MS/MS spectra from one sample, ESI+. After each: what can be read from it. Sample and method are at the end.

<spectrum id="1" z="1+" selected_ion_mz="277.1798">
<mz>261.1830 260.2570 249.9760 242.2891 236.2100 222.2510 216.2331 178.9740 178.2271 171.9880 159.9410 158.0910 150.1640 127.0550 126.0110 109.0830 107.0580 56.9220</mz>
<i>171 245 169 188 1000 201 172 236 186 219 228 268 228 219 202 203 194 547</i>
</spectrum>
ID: Best ion formula, uncertain: C17H25O3+. Some main peaks are unassigned, so the spectrum may be mixed. RT = 58.7 min

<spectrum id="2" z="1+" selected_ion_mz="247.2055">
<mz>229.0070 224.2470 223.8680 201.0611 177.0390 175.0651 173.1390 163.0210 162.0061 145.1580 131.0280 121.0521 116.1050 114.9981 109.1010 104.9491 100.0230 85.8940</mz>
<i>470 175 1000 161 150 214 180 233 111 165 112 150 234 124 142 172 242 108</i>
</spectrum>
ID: Formula: undetermined. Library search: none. RT = 58.7 min

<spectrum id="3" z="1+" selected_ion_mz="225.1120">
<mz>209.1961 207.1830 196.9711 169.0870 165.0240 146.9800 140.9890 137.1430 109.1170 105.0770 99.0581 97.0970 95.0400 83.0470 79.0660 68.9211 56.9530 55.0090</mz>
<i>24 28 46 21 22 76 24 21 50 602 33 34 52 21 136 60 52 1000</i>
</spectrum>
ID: Composition C12H17O4+; not identified further. A better scan would help confirm this. RT = 58.6 min

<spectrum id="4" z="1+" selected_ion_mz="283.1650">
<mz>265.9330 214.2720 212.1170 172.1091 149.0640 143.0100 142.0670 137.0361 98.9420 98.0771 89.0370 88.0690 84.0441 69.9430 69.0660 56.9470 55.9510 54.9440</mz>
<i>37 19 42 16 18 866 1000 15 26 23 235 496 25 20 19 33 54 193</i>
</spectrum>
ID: Best ion formula, uncertain: C14H23N2O4+. A better scan would help confirm this. Some main peaks are unassigned, so the spectrum may be mixed. RT = 58.6 min

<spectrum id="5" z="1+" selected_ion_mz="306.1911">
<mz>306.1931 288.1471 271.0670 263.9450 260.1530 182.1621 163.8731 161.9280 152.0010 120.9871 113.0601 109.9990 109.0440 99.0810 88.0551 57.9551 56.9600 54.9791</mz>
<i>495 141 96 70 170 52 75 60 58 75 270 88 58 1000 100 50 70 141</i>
<ion>"precursor" "" "" "" "" "" "" "" "" "" "C6H9O2+ (loss of C8H19NO4)" "" "" "C6H11O+" "" "" "" ""</ion>
</spectrum>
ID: Best ion formula, uncertain: C14H28NO6+. RT = 58.7 min

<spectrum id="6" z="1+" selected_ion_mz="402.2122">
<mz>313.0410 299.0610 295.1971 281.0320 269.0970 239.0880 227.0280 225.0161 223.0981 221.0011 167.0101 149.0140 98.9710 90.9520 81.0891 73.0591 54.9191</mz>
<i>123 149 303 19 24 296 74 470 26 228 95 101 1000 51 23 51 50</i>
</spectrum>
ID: Likely siloxane background ion. A better scan would help confirm this. RT = 58.7 min

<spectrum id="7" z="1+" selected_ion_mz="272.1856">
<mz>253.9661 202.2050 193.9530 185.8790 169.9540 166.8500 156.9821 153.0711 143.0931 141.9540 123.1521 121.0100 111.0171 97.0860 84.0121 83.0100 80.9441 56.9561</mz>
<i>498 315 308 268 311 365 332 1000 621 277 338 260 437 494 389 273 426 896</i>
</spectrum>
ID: Best ion formula, uncertain: C14H26NO4+. Some main peaks are unassigned, so the spectrum may be mixed. RT = 58.7 min

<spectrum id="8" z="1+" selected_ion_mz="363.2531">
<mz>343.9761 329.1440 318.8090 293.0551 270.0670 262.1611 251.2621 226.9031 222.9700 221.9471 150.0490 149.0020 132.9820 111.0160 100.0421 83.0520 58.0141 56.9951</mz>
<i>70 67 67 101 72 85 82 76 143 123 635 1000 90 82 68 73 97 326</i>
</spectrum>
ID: Composition C22H35O4+; not identified further. A better scan would help confirm this. Some main peaks are unassigned, so the spectrum may be mixed. RT = 58.6 min

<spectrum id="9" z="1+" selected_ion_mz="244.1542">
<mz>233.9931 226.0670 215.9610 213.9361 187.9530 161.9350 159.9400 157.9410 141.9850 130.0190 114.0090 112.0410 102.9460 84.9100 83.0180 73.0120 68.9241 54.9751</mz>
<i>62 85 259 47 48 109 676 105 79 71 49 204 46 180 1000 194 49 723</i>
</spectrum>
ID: Best ion formula, uncertain: C12H22NO4+. Some main peaks are unassigned, so the spectrum may be mixed. RT = 58.6 min

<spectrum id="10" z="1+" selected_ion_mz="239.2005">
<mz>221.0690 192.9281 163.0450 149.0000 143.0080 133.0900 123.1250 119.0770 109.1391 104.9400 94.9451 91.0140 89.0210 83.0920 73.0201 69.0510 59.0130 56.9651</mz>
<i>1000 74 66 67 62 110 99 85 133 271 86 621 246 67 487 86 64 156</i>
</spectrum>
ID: Best ion formula, uncertain: C15H27O2+. Some main peaks are unassigned, so the spectrum may be mixed. RT = 58.6 min

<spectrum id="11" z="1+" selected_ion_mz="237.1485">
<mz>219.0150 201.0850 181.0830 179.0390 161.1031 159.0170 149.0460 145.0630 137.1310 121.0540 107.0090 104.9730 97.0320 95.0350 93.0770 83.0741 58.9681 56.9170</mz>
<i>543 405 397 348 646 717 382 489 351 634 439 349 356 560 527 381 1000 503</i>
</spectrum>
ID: Formula: undetermined. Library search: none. RT = 58.7 min

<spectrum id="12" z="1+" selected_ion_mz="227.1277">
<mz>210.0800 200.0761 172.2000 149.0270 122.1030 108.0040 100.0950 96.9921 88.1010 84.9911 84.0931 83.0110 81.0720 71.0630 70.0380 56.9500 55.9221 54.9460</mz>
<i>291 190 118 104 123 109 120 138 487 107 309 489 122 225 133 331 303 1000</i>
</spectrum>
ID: Best ion formula, uncertain: C12H19O4+. Some main peaks are unassigned, so the spectrum may be mixed. RT = 58.7 min

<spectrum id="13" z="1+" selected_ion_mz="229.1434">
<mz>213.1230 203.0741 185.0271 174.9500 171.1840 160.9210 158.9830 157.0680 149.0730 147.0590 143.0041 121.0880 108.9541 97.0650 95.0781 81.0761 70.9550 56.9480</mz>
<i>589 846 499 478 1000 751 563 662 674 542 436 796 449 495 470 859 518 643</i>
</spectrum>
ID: Best ion formula, uncertain: C12H21O4+. This ion alone may not settle the call. Some main peaks are unassigned, so the spectrum may be mixed. RT = 58.7 min

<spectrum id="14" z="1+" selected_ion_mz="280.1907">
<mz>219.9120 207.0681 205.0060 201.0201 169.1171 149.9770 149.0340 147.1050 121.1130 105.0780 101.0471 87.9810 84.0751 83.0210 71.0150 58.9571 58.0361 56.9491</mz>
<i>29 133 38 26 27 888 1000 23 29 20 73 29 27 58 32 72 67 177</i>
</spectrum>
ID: Best ion formula, uncertain: C16H26NO3+. Some main peaks are unassigned, so the spectrum may be mixed. RT = 58.7 min

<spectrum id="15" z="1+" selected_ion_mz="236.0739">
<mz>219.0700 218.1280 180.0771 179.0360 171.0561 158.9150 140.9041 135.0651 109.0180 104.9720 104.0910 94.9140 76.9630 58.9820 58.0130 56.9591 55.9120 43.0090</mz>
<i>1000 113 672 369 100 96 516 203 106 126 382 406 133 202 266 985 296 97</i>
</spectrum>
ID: Best ion formula, uncertain: C12H14NO2S+. RT = 58.7 min

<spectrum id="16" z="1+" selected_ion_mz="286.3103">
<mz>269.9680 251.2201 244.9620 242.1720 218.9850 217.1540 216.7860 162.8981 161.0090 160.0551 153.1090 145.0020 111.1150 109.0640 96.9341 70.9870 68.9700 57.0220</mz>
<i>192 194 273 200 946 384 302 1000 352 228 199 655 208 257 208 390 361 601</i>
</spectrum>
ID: Best ion formula, uncertain: C18H40NO+. Some main peaks are unassigned, so the spectrum may be mixed. RT = 58.6 min

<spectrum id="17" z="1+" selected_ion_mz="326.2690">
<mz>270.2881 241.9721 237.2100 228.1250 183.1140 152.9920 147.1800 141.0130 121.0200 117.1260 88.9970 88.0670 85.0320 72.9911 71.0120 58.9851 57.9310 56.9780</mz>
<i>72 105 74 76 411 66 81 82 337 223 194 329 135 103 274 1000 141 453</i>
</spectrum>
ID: Best ion formula, uncertain: C19H36NO3+. Some main peaks are unassigned, so the spectrum may be mixed. RT = 58.7 min

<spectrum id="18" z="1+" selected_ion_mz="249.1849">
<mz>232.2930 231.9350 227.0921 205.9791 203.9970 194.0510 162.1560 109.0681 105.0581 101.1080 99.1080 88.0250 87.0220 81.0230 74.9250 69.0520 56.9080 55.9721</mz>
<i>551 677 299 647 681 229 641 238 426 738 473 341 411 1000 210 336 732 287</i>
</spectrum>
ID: Best ion formula, uncertain: C16H25O2+. A better scan would help confirm this. Some main peaks are unassigned, so the spectrum may be mixed. RT = 58.6 min

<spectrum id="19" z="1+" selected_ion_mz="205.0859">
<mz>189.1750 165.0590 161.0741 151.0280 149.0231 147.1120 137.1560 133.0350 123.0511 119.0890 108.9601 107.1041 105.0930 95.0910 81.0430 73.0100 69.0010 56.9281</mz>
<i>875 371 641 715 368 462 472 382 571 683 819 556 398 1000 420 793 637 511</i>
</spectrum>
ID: Best ion formula, uncertain: C12H13O3+. Some main peaks are unassigned, so the spectrum may be mixed. RT = 58.7 min

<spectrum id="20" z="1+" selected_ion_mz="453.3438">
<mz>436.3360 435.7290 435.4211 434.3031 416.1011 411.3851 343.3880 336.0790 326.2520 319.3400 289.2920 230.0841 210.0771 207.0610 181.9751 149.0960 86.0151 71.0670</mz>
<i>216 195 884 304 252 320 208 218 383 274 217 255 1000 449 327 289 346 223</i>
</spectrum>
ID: Formula: undetermined. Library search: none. RT = 58.6 min

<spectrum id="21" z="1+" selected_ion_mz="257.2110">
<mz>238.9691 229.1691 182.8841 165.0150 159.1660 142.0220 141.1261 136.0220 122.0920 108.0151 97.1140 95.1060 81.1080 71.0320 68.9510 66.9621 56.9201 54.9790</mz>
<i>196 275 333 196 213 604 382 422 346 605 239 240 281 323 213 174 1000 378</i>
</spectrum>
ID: Formula: undetermined. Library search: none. RT = 58.6 min

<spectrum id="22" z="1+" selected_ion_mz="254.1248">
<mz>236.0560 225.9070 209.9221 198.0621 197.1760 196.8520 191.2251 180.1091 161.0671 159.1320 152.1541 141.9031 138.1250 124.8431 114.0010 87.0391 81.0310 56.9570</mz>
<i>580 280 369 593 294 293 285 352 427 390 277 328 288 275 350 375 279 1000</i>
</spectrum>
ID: Precursor loses C4H8 to 198.0621. Formula: undetermined. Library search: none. RT = 58.7 min

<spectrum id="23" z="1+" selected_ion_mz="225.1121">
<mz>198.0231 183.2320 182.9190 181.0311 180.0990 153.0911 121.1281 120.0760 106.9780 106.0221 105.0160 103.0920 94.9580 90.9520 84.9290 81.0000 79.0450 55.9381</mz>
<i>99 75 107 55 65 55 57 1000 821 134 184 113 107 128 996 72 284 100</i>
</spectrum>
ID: Composition C12H17O4+; not identified further. A better scan would help confirm this. Some main peaks are unassigned, so the spectrum may be mixed. RT = 58.7 min

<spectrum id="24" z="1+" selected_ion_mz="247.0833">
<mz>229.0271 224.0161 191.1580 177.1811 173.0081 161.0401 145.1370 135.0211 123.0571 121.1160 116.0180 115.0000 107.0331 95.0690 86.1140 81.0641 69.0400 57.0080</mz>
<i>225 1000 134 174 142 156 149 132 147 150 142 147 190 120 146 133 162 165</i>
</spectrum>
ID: Formula: undetermined. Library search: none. RT = 58.7 min

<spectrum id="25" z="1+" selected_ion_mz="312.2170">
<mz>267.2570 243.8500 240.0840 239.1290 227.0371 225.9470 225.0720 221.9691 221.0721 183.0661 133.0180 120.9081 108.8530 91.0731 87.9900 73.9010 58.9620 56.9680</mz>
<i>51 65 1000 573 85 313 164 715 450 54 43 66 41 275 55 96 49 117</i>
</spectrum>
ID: Best ion formula, uncertain: C17H30NO4+. Some main peaks are unassigned, so the spectrum may be mixed. RT = 58.7 min

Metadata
Sample origin: Homo sapiens
Instrument: Orbitrap Eclipse
Preparation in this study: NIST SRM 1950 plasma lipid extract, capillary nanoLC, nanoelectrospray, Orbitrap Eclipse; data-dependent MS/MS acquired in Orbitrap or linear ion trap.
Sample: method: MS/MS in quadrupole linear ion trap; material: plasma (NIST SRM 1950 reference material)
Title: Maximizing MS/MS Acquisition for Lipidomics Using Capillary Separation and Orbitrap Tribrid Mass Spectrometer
